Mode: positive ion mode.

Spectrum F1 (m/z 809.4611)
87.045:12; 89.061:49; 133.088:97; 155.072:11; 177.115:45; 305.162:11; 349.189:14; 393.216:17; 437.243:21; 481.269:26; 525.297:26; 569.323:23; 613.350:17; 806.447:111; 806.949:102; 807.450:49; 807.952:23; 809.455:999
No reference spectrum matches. No confident formula. By mass alone: 89.061 C4H9O2+, 87.045 C4H7O2+. Possible markers: 89.061 (polyethylene glycol unit). Eluted at 277 s.

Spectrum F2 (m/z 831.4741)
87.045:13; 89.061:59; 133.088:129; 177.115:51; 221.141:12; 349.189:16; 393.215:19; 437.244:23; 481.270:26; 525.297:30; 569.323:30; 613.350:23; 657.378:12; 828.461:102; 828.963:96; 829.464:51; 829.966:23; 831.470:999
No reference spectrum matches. No confident formula. By mass alone: 89.061 C4H9O2+, 87.045 C4H7O2+. Possible markers: 89.061 (polyethylene glycol unit). Eluted at 278 s.

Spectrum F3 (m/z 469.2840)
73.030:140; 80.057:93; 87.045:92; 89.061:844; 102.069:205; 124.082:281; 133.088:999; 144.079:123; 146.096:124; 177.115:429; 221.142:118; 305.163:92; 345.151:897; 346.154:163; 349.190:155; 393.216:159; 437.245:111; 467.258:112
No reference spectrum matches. No confident formula. By mass alone: 87.045 C4H7O2+, 73.030 C3H5O2+. Eluted at 284 s.

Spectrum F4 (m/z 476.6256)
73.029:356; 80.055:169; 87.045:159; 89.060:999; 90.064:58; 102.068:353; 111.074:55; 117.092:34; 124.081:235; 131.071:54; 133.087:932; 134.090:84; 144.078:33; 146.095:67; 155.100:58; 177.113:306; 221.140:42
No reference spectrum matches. No confident formula. By mass alone: 89.060 C4H9O2+, 87.045 C4H7O2+, 73.029 C3H5O2+. Possible markers: 89.060 (polyethylene glycol unit). Eluted at 285 s.

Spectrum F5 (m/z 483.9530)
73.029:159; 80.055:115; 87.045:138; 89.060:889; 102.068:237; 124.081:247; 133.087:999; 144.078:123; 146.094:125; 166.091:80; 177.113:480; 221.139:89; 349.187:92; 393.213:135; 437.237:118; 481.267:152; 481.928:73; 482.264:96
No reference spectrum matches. No confident formula. By mass alone: 89.060 C4H9O2+, 87.045 C4H7O2+, 73.029 C3H5O2+. Possible markers: 89.060 (polyethylene glycol unit). Eluted at 286 s.

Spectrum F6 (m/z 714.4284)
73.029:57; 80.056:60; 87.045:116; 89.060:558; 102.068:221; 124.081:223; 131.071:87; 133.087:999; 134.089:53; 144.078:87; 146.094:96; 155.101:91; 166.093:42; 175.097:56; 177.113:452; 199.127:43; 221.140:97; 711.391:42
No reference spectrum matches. No confident formula. By mass alone: 89.060 C4H9O2+, 87.045 C4H7O2+, 73.029 C3H5O2+. Possible markers: 89.060 (polyethylene glycol unit). Eluted at 286 s.

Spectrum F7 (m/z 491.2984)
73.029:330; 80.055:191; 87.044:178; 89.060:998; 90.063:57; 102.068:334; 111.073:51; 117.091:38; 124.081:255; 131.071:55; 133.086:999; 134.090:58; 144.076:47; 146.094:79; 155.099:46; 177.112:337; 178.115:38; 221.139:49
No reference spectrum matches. No confident formula. By mass alone: 89.060 C4H9O2+, 87.044 C4H7O2+, 73.029 C3H5O2+. Possible markers: 89.060 (polyethylene glycol unit). Eluted at 287 s.

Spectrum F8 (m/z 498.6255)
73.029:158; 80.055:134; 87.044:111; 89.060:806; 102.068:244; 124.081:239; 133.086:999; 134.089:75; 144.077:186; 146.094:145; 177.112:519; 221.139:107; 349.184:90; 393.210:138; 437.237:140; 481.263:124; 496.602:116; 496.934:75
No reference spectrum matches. No confident formula. By mass alone: 89.060 C4H9O2+, 87.044 C4H7O2+, 73.029 C3H5O2+. Possible markers: 89.060 (polyethylene glycol unit). Eluted at 287 s.

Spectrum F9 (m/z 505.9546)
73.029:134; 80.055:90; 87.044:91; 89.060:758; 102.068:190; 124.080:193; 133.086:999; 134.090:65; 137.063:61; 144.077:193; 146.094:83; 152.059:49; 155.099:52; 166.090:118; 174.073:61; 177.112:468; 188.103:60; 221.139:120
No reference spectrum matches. No confident formula. By mass alone: 89.060 C4H9O2+, 87.044 C4H7O2+, 73.029 C3H5O2+. Possible markers: 89.060 (polyethylene glycol unit). Eluted at 288 s.

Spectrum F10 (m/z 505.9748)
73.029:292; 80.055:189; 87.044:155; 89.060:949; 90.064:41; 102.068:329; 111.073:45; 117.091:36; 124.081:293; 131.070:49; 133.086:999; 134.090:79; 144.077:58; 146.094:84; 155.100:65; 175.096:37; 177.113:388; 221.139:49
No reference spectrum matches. No confident formula. By mass alone: 89.060 C4H9O2+, 87.044 C4H7O2+, 73.029 C3H5O2+. Possible markers: 89.060 (polyethylene glycol unit). Eluted at 288 s.

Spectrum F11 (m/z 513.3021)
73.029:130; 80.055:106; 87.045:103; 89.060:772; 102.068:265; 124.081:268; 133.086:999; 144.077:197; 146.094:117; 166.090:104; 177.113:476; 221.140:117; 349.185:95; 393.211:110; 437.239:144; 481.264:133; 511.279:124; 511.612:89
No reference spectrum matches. No confident formula. By mass alone: 89.060 C4H9O2+, 87.045 C4H7O2+, 73.029 C3H5O2+. Possible markers: 89.060 (polyethylene glycol unit). Eluted at 289 s.

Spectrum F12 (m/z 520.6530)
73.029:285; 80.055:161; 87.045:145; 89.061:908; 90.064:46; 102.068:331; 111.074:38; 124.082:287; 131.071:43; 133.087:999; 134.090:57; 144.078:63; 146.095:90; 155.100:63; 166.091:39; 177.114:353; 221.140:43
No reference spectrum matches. No confident formula. By mass alone: 89.061 C4H9O2+, 87.045 C4H7O2+, 73.029 C3H5O2+. Possible markers: 89.061 (polyethylene glycol unit). Eluted at 290 s.

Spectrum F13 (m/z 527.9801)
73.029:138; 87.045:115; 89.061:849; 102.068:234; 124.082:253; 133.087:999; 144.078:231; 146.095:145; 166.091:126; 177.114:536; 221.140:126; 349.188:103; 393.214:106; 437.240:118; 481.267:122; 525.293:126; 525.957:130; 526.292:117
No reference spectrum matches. No confident formula. By mass alone: 89.061 C4H9O2+, 87.045 C4H7O2+, 73.029 C3H5O2+. Possible markers: 89.061 (polyethylene glycol unit). Eluted at 290 s.

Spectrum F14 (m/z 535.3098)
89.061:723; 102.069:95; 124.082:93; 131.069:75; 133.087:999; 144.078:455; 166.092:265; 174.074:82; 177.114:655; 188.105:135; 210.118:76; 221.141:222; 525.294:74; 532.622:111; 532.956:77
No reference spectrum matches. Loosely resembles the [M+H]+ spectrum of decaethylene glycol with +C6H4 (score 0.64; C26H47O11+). No confident formula. By mass alone: 89.061 C4H9O2+. Possible markers: 89.061 (polyethylene glycol unit). Eluted at 290 s.

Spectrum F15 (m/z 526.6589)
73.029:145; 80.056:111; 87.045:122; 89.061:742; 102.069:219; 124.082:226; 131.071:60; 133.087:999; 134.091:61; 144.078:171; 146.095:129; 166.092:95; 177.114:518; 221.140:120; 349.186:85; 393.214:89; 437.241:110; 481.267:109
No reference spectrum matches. No confident formula. By mass alone: 89.061 C4H9O2+, 87.045 C4H7O2+, 73.029 C3H5O2+. Possible markers: 89.061 (polyethylene glycol unit). Eluted at 291 s.

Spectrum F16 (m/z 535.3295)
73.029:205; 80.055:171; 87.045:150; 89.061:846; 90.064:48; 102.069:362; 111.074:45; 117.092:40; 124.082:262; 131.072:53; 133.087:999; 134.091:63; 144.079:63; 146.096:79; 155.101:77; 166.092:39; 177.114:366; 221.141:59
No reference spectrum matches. No confident formula. By mass alone: 89.061 C4H9O2+, 87.045 C4H7O2+, 73.029 C3H5O2+. Possible markers: 89.061 (polyethylene glycol unit). Eluted at 291 s.

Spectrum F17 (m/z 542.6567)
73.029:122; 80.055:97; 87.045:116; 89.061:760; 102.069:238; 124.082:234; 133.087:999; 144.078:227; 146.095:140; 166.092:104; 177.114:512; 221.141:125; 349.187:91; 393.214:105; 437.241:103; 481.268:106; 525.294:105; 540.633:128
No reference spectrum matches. No confident formula. By mass alone: 89.061 C4H9O2+, 87.045 C4H7O2+, 73.029 C3H5O2+. Possible markers: 89.061 (polyethylene glycol unit). Eluted at 292 s.

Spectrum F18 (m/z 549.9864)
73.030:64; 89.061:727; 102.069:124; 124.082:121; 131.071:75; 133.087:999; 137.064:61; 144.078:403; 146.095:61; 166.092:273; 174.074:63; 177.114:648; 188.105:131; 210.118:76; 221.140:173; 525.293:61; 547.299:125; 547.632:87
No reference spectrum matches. No confident formula. By mass alone: 89.061 C4H9O2+, 73.030 C3H5O2+. Possible markers: 89.061 (polyethylene glycol unit). Eluted at 292 s.

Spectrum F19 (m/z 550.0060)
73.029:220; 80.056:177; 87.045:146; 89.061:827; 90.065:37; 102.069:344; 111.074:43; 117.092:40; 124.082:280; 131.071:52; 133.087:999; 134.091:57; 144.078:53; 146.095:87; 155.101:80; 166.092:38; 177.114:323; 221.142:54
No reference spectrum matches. No confident formula. By mass alone: 89.061 C4H9O2+, 87.045 C4H7O2+, 73.029 C3H5O2+. Possible markers: 89.061 (polyethylene glycol unit). Eluted at 293 s.

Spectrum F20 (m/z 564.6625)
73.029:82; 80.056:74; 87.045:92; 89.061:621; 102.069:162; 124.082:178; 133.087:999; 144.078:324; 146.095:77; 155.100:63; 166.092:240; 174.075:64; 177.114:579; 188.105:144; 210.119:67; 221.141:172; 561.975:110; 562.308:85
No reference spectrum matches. No confident formula. By mass alone: 89.061 C4H9O2+, 87.045 C4H7O2+, 73.029 C3H5O2+. Possible markers: 89.061 (polyethylene glycol unit). Eluted at 294 s.

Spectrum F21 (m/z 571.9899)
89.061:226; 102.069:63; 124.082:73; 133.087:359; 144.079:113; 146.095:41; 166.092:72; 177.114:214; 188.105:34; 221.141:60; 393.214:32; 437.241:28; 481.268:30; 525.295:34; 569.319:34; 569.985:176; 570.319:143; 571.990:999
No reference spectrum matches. No confident formula. By mass alone: 89.061 C4H9O2+. Possible markers: 89.061 (polyethylene glycol unit). Eluted at 294 s.

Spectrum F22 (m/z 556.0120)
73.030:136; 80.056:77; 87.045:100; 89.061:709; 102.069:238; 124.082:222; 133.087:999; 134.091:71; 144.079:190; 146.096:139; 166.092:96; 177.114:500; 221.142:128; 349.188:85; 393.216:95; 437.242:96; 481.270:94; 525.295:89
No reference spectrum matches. No confident formula. By mass alone: 89.061 C4H9O2+, 87.045 C4H7O2+, 73.030 C3H5O2+. Possible markers: 89.061 (polyethylene glycol unit). Eluted at 294 s.

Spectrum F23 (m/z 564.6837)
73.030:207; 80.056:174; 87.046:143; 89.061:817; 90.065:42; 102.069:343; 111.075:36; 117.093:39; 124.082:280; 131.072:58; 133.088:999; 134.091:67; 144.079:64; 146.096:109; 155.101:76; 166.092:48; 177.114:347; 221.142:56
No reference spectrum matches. No confident formula. By mass alone: 89.061 C4H9O2+, 87.046 C4H7O2+, 73.030 C3H5O2+. Possible markers: 89.061 (polyethylene glycol unit). Eluted at 295 s.

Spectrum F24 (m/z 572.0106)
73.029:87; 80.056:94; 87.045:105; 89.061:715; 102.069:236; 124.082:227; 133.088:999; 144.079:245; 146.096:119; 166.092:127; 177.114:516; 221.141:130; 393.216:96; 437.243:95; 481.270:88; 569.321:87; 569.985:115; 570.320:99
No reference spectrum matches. No confident formula. By mass alone: 89.061 C4H9O2+, 87.045 C4H7O2+, 73.029 C3H5O2+. Possible markers: 89.061 (polyethylene glycol unit). Eluted at 295 s.

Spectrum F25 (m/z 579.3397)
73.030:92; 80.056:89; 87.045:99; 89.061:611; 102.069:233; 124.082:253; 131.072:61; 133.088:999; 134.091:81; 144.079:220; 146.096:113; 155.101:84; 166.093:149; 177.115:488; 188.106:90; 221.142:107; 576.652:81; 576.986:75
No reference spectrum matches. No confident formula. By mass alone: 89.061 C4H9O2+, 87.045 C4H7O2+, 73.030 C3H5O2+. Possible markers: 89.061 (polyethylene glycol unit). Eluted at 295 s.

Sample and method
Species: Homo sapiens
Instrument: maXis
Preparation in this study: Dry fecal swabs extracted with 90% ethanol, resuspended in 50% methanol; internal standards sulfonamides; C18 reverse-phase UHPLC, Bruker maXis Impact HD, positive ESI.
Material: feces (swab extract)
Extract: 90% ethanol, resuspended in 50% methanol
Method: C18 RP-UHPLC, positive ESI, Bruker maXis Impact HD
Dataset: feeding study
Tags: human, fecal, swab wash test
Accession: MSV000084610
